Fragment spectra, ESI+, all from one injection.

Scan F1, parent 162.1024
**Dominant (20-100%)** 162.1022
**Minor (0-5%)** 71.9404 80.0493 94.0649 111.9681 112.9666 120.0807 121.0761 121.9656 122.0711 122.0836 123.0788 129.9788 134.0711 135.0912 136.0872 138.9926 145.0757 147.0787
Ion formula C9H12N3+; adduct and structure open. (p = 0.96). Retention 11.8 min.
Assigned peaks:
- 80.0493 C5H6N+ (C4H6N2 lost)
- 94.0649 C6H8N+ (C3H4N2 lost)
- 120.0807 C8H10N+ (CH2N2 lost)
- 121.0761 C7H9N2+ (C2H3N lost)
- 122.0711 C6H8N3+ (C3H4 lost)
- 122.0836 C7H10N2+•
- 123.0788 C6H9N3+•
- 134.0711 C7H8N3+ (C2H4 lost)
- 135.0912 C8H11N2+ (HCN lost)
- 136.0872 C7H10N3+ (C2H2 lost)
- 145.0757 C9H9N2+ (NH3 lost)
- 147.0787 C8H9N3+•
- 162.1022 precursor

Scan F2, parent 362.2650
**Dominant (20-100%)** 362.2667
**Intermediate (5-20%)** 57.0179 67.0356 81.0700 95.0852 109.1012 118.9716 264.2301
Likely formula C20H37NO3 ([M+Na]+, ion C20H37NNaO3+). (p = 0.70). Retention 5.6 min.
Assigned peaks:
- 81.0700 C6H9+
- 95.0852 C7H11+
- 109.1012 C8H13+
- 264.2301 C15H31NNaO+ (C5H6O2 lost)
- 362.2667 precursor

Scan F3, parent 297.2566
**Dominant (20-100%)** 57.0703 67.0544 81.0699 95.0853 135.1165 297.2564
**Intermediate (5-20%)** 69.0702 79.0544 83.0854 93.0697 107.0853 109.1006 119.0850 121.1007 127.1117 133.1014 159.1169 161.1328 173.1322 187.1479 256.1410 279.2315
Best ion formula, uncertain: C22H33+. A better scan would help confirm this. (p = 0.90). Retention 5.8 min.
Assigned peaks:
- 57.0703 C4H9+
- 67.0544 C5H7+
- 69.0702 C5H9+
- 79.0544 C6H7+
- 81.0699 C6H9+
- 83.0854 C6H11+
- 93.0697 C7H9+
- 95.0853 C7H11+
- 107.0853 C8H11+
- 109.1006 C8H13+
- 119.0850 C9H11+
- 121.1007 C9H13+
- 133.1014 C10H13+
- 135.1165 C10H15+
- 159.1169 C12H15+
- 161.1328 C12H17+
- 173.1322 C13H17+
- 187.1479 C14H19+
- 297.2564 precursor

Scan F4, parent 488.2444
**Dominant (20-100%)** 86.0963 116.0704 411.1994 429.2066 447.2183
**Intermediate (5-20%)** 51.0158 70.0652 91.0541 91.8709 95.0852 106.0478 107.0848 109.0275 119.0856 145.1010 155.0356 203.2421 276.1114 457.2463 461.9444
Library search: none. No confident formula. Low-mass fragments fit 145.1010 C11H13+, 119.0856 C9H11+, 116.0704 C5H10NO2+, 107.0848 C8H11+, 95.0852 C7H11+, 91.0541 C7H7+, 86.0963 C5H12N+, 70.0652 C4H8N+. Possible markers: 86.0963 (leucine or isoleucine immonium). Retention 5.2 min.

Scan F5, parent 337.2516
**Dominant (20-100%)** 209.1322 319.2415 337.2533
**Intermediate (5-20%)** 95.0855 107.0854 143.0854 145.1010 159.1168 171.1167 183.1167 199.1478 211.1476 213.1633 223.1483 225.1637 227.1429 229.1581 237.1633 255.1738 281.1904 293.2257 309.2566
Best ion formula, uncertain: C24H33O+. A better scan would help confirm this. (p = 0.89). Retention 5.4 min.
Assigned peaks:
- 95.0855 C7H11+
- 107.0854 C8H11+
- 143.0854 C11H11+
- 145.1010 C11H13+
- 159.1168 C12H15+
- 171.1167 C13H15+
- 183.1167 C14H15+
- 199.1478 C15H19+
- 209.1322 C16H17+
- 211.1476 C16H19+
- 213.1633 C16H21+
- 223.1483 C17H19+
- 225.1637 C17H21+
- 227.1429 C16H19O+
- 229.1581 C16H21O+
- 237.1633 C18H21+
- 255.1738 C18H23O+ (C6H10 lost)
- 281.1904 C20H25O+ (C4H8 lost)
- 293.2257 C22H29+ (C2H4O lost)
- 309.2566 C23H33+ (CO lost)
- 319.2415 C24H31+ (H2O lost)
- 337.2533 precursor

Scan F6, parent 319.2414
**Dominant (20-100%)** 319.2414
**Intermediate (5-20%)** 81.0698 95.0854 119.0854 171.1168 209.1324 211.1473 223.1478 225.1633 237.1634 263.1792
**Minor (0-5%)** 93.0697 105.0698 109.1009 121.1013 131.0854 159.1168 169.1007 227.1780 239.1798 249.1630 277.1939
Best ion formula, uncertain: C24H31+. (p = 0.55). Retention 5.4 min.
Assigned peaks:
- 81.0698 C6H9+
- 93.0697 C7H9+
- 95.0854 C7H11+
- 105.0698 C8H9+
- 109.1009 C8H13+
- 119.0854 C9H11+
- 121.1013 C9H13+
- 131.0854 C10H11+
- 159.1168 C12H15+
- 169.1007 C13H13+
- 171.1168 C13H15+
- 209.1324 C16H17+
- 211.1473 C16H19+
- 223.1478 C17H19+ (C7H12 lost)
- 225.1633 C17H21+ (C7H10 lost)
- 227.1780 C17H23+ (C7H8 lost)
- 237.1634 C18H21+ (C6H10 lost)
- 239.1798 C18H23+ (C6H8 lost)
- 249.1630 C19H21+ (C5H10 lost)
- 263.1792 C20H23+ (C4H8 lost)
- 277.1939 C21H25+ (C3H6 lost)
- 319.2414 precursor

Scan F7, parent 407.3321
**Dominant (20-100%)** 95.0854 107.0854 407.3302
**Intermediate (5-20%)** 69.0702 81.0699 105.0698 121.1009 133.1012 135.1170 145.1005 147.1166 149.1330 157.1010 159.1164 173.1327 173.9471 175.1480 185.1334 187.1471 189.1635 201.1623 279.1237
Best ion formula, uncertain: C29H43O+. A better scan would help confirm this. (p = 0.77). Retention 6.8 min.
Assigned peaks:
- 69.0702 C5H9+
- 81.0699 C6H9+
- 95.0854 C7H11+
- 105.0698 C8H9+
- 107.0854 C8H11+
- 121.1009 C9H13+
- 133.1012 C10H13+
- 135.1170 C10H15+
- 145.1005 C11H13+
- 147.1166 C11H15+
- 149.1330 C11H17+
- 157.1010 C12H13+
- 159.1164 C12H15+
- 173.1327 C13H17+
- 175.1480 C13H19+
- 187.1471 C14H19+
- 189.1635 C14H21+
- 407.3302 precursor

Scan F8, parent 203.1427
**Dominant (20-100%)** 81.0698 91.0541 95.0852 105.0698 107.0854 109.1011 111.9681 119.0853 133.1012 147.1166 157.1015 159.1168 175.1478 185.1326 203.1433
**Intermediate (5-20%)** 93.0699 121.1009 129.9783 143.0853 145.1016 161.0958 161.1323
Ion formula C14H19O+; adduct and structure open. (p = 1.00). Retention 6.9 min.
Assigned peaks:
- 81.0698 C6H9+
- 91.0541 C7H7+
- 93.0699 C7H9+
- 95.0852 C7H11+
- 105.0698 C8H9+ (C6H10O lost)
- 107.0854 C8H11+ (C6H8O lost)
- 109.1011 C8H13+ (C6H6O lost)
- 119.0853 C9H11+ (C5H8O lost)
- 121.1009 C9H13+ (C5H6O lost)
- 133.1012 C10H13+ (C4H6O lost)
- 143.0853 C11H11+ (C3H8O lost)
- 145.1016 C11H13+ (C3H6O lost)
- 147.1166 C11H15+ (C3H4O lost)
- 157.1015 C12H13+ (C2H6O lost)
- 159.1168 C12H15+ (C2H4O lost)
- 161.0958 C11H13O+ (C3H6 lost)
- 161.1323 C12H17+ (C2H2O lost)
- 175.1478 C13H19+ (CO lost)
- 185.1326 C14H17+ (H2O lost)
- 203.1433 precursor

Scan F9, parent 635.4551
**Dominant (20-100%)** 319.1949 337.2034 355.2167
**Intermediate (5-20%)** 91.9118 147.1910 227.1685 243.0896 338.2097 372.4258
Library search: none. Ranked ion formulas (unconfirmed): C34H69O6P2+ (score 0.44, explains 79%). Retention 6.6 min.

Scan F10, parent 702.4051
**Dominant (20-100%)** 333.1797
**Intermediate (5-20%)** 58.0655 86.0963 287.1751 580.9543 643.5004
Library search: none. No confident formula. Low-mass fragments fit 86.0963 C5H12N+, 58.0655 C3H8N+. Retention 5.5 min.

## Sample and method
Sample origin: Mus musculus
Acquired on: Q Exactive
Study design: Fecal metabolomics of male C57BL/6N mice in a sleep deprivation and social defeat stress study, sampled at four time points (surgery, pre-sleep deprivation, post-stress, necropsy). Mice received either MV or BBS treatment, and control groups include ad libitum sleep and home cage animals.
Sample metadata: treatment: BBS (control); method: C18 reverse phase, positive mode, Q Exactive; material: stool; sleep: sleep deprivation; time: pre sleep deprivation; latitude and longitude as deposited: 42.06 N, 87.67 W; extract: methanol-water (1:1); strain: C57BL/6N
Title: ONR Primary - Stool
Keywords: sleep, GNPS, ONR, Stool, Metabolomics
